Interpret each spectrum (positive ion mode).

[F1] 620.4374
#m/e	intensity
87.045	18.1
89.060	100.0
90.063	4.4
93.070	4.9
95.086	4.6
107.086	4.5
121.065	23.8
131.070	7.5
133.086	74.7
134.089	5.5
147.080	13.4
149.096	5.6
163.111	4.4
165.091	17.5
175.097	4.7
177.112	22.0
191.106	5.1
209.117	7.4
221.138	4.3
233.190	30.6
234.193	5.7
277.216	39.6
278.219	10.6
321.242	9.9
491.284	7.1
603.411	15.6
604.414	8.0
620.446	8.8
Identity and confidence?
[M+NH4]+ of C32H58O10; best candidate, uncertain: Igepal CA, CC(C)(C)CC(C)(C)c1ccc(OCCOCCOCCOCCOCCOCCOCCOCCOCCO)cc1. Likely class: Benzene and substituted derivatives. (p = 0.55). RT 5.3 min.
Candidates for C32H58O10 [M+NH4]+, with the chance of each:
Igepal CA, CC(C)(C)CC(C)(C)c1ccc(OCCOCCOCCOCCOCCOCCOCCOCCOCCO)cc1, p=55%
CCCCCCCCc1ccc(OCCOCCOCCOCCOCCOCCOCCOCCOCCO)cc1, p=13%
something else, p=32%
Annotated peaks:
87.045 C4H7O2+
89.060 C4H9O2+
93.070 C7H9+
95.086 C7H11+
107.086 C8H11+
121.065 C8H9O+
131.070 C6H11O3+
133.086 C6H13O3+
147.080 C10H11O+
149.096 C10H13O+
163.111 C11H15O+
165.091 C10H13O2+
175.097 C8H15O4+
177.112 C8H17O4+
191.106 C12H15O2+
209.117 C12H17O3+
221.138 C10H21O5+
233.190 C16H25O+
277.216 C18H29O2+
321.242 C20H33O3+
491.284 C24H43O10+ (C8H19N lost)
603.411 C32H59O10+ (NH3 lost)

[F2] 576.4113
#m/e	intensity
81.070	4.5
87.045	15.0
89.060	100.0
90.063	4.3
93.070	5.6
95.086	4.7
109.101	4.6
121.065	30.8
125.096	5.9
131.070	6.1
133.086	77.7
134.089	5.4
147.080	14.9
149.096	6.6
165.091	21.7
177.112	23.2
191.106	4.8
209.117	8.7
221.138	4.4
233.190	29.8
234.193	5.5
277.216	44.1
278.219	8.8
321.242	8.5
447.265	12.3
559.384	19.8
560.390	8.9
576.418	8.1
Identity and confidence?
[M+NH4]+ of C30H54O9; best candidate, uncertain: Anapoe-X-114, CC(C)(C)CC(C)(C)c1ccc(OCCOCCOCCOCCOCCOCCOCCOCCO)cc1. (p = 0.51). RT 5.3 min.
Candidates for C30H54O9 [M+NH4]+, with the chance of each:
Anapoe-X-114, CC(C)(C)CC(C)(C)c1ccc(OCCOCCOCCOCCOCCOCCOCCOCCO)cc1, p=51%
CCCCCCCCc1ccc(OCCOCCOCCOCCOCCOCCOCCOCCO)cc1, p=11%
something else, p=38%
Annotated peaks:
81.070 C6H9+
87.045 C4H7O2+
89.060 C4H9O2+
93.070 C7H9+
95.086 C7H11+
109.101 C8H13+
121.065 C8H9O+
125.096 C8H13O+
131.070 C6H11O3+
133.086 C6H13O3+
147.080 C10H11O+
149.096 C10H13O+
165.091 C10H13O2+
177.112 C8H17O4+
191.106 C12H15O2+
209.117 C12H17O3+
221.138 C10H21O5+
233.190 C16H25O+
277.216 C18H29O2+
559.384 C30H55O9+ (NH3 lost)

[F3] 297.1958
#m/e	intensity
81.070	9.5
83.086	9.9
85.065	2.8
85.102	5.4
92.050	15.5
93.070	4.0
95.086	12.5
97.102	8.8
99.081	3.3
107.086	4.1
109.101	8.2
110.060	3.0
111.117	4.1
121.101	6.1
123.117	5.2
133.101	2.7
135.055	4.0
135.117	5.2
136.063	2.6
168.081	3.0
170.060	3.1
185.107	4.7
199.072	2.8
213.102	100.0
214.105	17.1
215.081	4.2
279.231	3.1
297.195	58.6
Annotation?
Fragments with one fitting formula: 135.117 C10H15+, 123.117 C9H15+, 121.101 C9H13+, 109.101 C8H13+, 97.102 C7H13+, 95.086 C7H11+, 92.050 C6H6N+, 85.102 C6H13+, 83.086 C6H11+, 81.070 C6H9+. Ranked ion formulas (unconfirmed): C19H25N2O+ (score 0.50, explains 86%). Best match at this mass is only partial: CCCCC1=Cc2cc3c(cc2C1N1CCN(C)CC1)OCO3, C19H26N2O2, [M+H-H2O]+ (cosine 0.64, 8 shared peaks). RT 5.3 min.

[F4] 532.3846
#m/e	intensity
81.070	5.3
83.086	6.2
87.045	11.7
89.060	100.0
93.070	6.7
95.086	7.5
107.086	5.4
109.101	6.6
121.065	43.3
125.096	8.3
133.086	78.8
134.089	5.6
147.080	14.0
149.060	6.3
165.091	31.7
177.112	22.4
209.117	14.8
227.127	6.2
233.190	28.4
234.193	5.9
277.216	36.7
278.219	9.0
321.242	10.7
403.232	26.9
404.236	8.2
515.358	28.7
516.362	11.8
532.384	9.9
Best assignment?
Likely CC(C)(C)CC(C)(C)c1ccc(OCCOCCOCCOCCOCCOCCOCCO)cc1 (C28H50O8, [M+NH4]+). Likely class: Benzene and substituted derivatives. (p = 0.76). RT 5.3 min.
Candidates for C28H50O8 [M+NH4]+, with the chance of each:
CC(C)(C)CC(C)(C)c1ccc(OCCOCCOCCOCCOCCOCCOCCO)cc1, p=76%
something else, p=24%
Annotated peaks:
81.070 C6H9+
83.086 C6H11+
87.045 C4H7O2+
93.070 C7H9+
95.086 C7H11+
107.086 C8H11+
109.101 C8H13+
121.065 C8H9O+
125.096 C8H13O+
147.080 C10H11O+
149.060 C9H9O2+
165.091 C10H13O2+
209.117 C12H17O3+
227.127 C12H19O4+
233.190 C16H25O+
277.216 C18H29O2+
403.232 C20H35O8+ (C8H19N lost)
515.358 C28H51O8+ (NH3 lost)
532.384 precursor

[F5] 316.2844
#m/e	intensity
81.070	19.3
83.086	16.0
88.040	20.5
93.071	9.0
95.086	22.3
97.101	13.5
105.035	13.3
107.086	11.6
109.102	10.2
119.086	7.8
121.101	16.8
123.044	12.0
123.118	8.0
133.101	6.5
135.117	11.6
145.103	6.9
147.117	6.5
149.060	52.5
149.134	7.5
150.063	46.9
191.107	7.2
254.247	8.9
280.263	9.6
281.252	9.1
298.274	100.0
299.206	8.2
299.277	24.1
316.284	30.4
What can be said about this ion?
Likely formula C18H37NO3 ([M+H]+, ion C18H38NO3+). (p = 0.84). RT 5.3 min.
Annotated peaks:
81.070 C6H9+
83.086 C6H11+
88.040 C3H6NO2+
95.086 C7H11+
97.101 C7H13+
107.086 C8H11+
109.102 C8H13+
119.086 C9H11+ (C9H27NO3 lost)
121.101 C9H13+ (C9H25NO3 lost)
133.101 C10H13+ (C8H25NO3 lost)
135.117 C10H15+ (C8H23NO3 lost)
147.117 C11H15+ (C7H23NO3 lost)
254.247 C16H32NO+ (C2H6O2 lost)
280.263 C18H34NO+ (2 H2O lost)
298.274 C18H36NO2+ (H2O lost)
316.284 precursor

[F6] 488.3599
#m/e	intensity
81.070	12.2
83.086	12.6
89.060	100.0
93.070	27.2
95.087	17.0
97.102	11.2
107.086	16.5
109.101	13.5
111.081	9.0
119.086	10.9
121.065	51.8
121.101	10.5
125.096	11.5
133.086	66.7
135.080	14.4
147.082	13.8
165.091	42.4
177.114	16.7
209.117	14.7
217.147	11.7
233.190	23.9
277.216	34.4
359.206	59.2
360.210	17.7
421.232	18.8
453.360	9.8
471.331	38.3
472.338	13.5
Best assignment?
[M+NH4]+ of C26H46O7; best candidate, uncertain: CC(C)(C)CC(C)(C)c1ccc(OCCOCCOCCOCCOCCOCCO)cc1. Likely class: Benzene and substituted derivatives. (p = 0.50). RT 5.3 min.
Candidates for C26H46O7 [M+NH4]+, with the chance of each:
CC(C)(C)CC(C)(C)c1ccc(OCCOCCOCCOCCOCCOCCO)cc1, p=50%
something else, p=50%
Annotated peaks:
81.070 C6H9+
83.086 C6H11+
93.070 C7H9+
97.102 C7H13+
107.086 C8H11+
109.101 C8H13+
111.081 C7H11O+
119.086 C9H11+
121.065 C8H9O+
121.101 C9H13+
125.096 C8H13O+
135.080 C9H11O+
165.091 C10H13O2+
209.117 C12H17O3+
217.147 C14H19NO+•
233.190 C16H25O+
359.206 C18H31O7+ (C8H19N lost)
471.331 C26H47O7+ (NH3 lost)

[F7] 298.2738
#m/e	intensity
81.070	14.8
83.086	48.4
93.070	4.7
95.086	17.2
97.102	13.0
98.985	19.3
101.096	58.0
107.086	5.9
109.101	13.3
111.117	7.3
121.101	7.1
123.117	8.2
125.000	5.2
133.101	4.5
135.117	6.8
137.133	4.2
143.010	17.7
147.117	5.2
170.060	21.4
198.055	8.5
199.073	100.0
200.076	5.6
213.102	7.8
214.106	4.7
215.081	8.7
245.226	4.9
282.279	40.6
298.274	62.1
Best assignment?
Ion formula C18H36NO2+; adduct and structure open. RT 5.3 min.

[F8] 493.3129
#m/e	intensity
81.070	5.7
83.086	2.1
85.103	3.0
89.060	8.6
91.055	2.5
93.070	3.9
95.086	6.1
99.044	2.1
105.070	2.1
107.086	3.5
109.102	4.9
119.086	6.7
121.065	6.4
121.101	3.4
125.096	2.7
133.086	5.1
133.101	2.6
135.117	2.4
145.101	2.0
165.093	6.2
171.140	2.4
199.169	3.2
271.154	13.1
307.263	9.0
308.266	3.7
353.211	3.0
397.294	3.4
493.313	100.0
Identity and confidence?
[M+Na]+ of C26H46O7; best candidate, uncertain: CC(C)(C)CC(C)(C)c1ccc(OCCOCCOCCOCCOCCOCCO)cc1. Another ion of the same compound would help confirm this. (p = 0.53). RT 5.3 min.
Annotated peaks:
81.070 C6H9+
83.086 C6H11+
91.055 C7H7+
93.070 C7H9+
95.086 C7H11+
99.044 C5H7O2+
105.070 C8H9+
107.086 C8H11+
109.102 C8H13+
119.086 C9H11+
121.065 C8H9O+
121.101 C9H13+
125.096 C8H13O+
133.101 C10H13+
135.117 C10H15+
145.101 C11H13+
199.169 C12H23O2+
271.154 C14H23O5+
307.263 C20H35O2+ (C6H11NaO5 lost)
493.313 precursor

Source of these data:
Organism listed for the study: Bike
Mass spectrometer: Q Exactive
Study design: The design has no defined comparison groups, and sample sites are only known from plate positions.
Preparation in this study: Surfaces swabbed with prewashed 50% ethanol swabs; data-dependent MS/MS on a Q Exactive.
Material: swab of bike, helmet or lock surface
Extract: 50% ethanol swab
Setting: bike and helmet surfaces
Data set: Wide MS Course Human Habitat Group 1
